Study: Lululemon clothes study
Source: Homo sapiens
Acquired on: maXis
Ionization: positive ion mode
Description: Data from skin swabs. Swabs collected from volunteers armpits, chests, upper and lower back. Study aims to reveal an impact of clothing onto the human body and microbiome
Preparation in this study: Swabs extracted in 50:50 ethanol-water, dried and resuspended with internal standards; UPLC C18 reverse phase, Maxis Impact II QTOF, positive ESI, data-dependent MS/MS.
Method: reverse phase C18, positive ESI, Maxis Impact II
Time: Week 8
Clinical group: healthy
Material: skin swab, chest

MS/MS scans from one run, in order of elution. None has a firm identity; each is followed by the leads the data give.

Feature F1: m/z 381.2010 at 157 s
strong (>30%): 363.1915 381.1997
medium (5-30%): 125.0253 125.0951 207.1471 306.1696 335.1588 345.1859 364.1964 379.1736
Precursor loses H2O to 363.1915, C2H6O to 335.1588, C2H5NO2 to 306.1696.

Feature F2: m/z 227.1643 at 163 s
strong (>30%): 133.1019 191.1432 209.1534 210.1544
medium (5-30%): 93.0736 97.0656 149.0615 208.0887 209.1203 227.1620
Composition C13H23O3+; not identified further. Some main peaks are unassigned, so the spectrum may be mixed.

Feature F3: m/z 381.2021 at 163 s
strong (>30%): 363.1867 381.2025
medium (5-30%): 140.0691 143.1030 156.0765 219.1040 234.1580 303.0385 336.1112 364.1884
Unknown.
